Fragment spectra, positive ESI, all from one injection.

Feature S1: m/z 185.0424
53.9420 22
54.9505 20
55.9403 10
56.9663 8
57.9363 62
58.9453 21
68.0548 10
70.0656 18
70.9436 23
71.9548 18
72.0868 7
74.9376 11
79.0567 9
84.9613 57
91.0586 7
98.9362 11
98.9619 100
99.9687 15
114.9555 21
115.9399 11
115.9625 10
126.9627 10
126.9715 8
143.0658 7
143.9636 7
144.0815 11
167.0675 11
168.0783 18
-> Unassigned. tR 41.1 min.

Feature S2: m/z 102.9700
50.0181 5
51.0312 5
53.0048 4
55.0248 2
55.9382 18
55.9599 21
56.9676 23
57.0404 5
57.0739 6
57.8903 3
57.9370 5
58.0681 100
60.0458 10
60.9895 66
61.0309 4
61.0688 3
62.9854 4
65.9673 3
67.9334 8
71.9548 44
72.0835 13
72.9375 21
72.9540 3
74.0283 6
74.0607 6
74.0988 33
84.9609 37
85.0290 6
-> Losses from the precursor: H2O to 84.9609. tR 41.3 min.

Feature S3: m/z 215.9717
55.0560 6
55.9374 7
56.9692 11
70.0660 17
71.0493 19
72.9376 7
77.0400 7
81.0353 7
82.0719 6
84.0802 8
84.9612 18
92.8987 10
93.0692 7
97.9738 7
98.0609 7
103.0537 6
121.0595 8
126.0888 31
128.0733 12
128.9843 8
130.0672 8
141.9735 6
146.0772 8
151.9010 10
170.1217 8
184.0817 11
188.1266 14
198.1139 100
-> Not annotated. tR 43.5 min.

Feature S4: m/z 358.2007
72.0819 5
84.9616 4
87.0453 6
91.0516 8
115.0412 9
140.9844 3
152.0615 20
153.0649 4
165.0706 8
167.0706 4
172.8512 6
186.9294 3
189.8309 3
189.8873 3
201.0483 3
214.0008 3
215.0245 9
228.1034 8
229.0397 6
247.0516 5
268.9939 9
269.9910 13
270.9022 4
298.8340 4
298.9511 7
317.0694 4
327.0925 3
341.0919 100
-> Tentative composition C21H28NO4+. Some main peaks are unassigned, so the spectrum may be mixed. tR 41.1 min.

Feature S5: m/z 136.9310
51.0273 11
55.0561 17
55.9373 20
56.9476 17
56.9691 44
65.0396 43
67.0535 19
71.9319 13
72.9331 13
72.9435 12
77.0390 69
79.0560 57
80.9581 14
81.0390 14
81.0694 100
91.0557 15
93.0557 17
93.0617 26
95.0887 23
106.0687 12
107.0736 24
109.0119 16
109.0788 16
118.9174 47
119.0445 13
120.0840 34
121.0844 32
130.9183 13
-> No annotation. tR 40.8 min.

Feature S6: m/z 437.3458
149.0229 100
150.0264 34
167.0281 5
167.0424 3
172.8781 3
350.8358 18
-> Tentative composition C26H46NO4+. The selected precursor is its M+1 isotope peak. tR 40.9 min.

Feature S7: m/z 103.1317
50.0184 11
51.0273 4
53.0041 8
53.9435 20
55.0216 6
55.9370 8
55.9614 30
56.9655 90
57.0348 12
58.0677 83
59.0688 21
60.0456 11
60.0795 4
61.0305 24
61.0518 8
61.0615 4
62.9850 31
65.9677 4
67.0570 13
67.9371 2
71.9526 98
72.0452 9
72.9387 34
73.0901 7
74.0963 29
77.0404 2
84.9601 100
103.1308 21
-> Unassigned. tR 41.6 min.

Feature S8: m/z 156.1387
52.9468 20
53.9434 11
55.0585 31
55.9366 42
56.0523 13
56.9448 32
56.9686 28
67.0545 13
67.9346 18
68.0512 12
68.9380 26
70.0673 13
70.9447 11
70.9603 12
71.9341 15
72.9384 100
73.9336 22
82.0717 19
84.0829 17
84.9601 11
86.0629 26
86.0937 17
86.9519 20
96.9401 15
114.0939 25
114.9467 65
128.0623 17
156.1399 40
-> Small ions: 67.0545 C5H7+. tR 40.8 min.

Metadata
Source given for the study: vinegar
Instrument: Agilent 5977B,  TripleTOF5600
This injection: material: commercial vinegar
Title: Comprehensive Metabolomic Comparison of Five Cereal Vinegars Using Non-Targeted and Chemical Isotope Labeling LC-MS Analysis
